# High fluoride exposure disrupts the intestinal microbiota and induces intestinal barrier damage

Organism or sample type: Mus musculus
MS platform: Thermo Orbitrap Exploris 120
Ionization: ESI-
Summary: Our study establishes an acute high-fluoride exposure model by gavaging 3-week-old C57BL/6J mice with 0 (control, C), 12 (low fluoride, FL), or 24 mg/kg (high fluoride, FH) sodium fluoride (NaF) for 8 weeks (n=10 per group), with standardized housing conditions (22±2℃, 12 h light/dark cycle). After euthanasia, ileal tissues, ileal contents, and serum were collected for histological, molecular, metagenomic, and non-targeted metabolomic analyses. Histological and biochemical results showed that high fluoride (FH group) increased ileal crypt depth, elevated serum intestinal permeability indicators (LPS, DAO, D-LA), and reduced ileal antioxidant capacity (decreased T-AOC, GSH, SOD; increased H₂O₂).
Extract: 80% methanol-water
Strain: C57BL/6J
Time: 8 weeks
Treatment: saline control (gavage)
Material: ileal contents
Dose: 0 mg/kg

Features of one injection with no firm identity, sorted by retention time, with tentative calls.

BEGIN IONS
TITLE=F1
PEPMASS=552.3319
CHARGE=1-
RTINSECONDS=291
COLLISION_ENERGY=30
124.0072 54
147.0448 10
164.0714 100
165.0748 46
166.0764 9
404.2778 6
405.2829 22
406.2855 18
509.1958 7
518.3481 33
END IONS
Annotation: Best ion formula, uncertain: C33H46NO6-.

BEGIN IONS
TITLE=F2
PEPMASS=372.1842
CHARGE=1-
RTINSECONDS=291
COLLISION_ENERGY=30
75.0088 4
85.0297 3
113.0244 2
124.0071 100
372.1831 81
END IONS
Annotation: Best ion formula, uncertain: C18H30NO5S-. This scan alone may not settle the call.

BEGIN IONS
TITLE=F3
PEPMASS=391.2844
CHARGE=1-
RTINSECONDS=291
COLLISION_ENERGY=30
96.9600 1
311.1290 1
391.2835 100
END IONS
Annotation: Best ion formula, uncertain: C24H39O4-. This scan alone may not settle the call.

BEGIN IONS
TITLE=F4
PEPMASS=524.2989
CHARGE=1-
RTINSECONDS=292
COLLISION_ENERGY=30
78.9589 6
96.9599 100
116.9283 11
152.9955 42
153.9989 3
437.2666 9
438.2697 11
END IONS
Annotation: The ion is C24H47NO9P-. Much of the strong signal is not assigned to this ion.

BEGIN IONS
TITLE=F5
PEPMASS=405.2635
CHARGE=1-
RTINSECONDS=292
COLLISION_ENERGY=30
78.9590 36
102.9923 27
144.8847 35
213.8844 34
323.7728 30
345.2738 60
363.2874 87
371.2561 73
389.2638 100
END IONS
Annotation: Best ion formula, uncertain: C24H37O5-. This scan alone may not settle the call. Much of the strong signal is not assigned to this ion.

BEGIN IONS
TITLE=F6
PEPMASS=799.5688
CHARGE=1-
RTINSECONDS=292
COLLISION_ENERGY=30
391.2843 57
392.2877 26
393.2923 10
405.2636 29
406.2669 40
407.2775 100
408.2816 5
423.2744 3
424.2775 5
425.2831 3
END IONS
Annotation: Best ion formula, uncertain: C48H79O9-.

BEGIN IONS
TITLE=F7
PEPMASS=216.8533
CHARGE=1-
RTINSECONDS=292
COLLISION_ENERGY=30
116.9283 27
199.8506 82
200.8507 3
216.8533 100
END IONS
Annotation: Likely inorganic or metal-containing ion.

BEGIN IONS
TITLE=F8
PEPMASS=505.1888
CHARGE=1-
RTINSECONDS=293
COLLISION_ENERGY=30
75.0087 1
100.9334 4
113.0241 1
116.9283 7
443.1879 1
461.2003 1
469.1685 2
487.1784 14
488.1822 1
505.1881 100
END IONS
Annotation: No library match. No formula scored well. Mass differences fit H2O to 487.1784, 2 H2O to 469.1685.

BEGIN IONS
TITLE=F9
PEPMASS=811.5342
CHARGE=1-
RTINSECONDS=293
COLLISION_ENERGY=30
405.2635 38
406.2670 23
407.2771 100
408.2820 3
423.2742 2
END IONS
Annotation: The ion is C48H75O10-. This scan alone may not settle the call.

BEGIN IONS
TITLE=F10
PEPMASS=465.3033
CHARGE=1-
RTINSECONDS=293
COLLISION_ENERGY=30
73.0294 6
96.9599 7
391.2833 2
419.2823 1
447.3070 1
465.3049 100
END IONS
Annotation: Tentatively cholesterol sulfate, CC(C)CCCC(C)C1CCC2C3CC=C4CC(OS(=O)(=O)O)CCC4(C)C3CCC12C or a related isomer (C27H46O4S, [M-H]-). Class: Steroids and steroid derivatives.
Structure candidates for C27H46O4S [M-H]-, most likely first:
- cholesterol sulfate, CC(C)CCCC(C)C1CCC2C3CC=C4CC(OS(=O)(=O)O)CCC4(C)C3CCC12C: 0.36
- CC(CCC(C)(C)C)C1CCC2C3CC=C4CC(OS(=O)(=O)O)CCC4(C)C3CCC12C: 0.08
- CC(C)CCCC(C)C1CC2C3CC=C4CC(OS(=O)(=O)O)CCC4(C)C3CCC2(C)C1: 0.06
- CCCCCCCCC1CCC2C3CC=C4CC(OS(=O)(=O)O)CCC4(C)C3CCC12C: 0.04
- CC(C)CCCC(C)C1CCC2C3CC=C4CCCC(OS(=O)(=O)O)C4(C)C3CCC12C: 0.04
- something else: 0.42

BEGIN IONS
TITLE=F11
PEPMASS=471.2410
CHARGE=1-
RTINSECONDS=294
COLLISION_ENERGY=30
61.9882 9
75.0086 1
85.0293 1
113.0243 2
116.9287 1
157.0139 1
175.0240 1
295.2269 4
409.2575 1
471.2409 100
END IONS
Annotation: The ion is C24H39O7S-. This scan alone may not settle the call.

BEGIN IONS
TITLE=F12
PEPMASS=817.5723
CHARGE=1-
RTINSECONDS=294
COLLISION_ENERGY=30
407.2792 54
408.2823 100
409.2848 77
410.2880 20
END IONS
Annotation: The ion is C48H79O10-. What was isolated is the M+2 isotope of that ion.

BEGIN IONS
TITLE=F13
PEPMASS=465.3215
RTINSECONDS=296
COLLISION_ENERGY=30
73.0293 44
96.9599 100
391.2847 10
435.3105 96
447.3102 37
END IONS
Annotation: Best ion formula, uncertain: C27H45O6-. Class: Steroids and steroid derivatives. The spectrum may be mixed.

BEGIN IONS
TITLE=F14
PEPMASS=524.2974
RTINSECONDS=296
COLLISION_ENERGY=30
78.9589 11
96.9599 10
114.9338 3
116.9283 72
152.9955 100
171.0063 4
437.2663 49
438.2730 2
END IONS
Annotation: A weak lead: LPS 18:0, C24H48NO9P, [M-H]-.

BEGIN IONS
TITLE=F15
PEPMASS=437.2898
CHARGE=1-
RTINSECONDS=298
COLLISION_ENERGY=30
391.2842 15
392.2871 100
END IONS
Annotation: Best ion formula, uncertain: C25H41O6-. Much of the strong signal is not assigned to this ion.
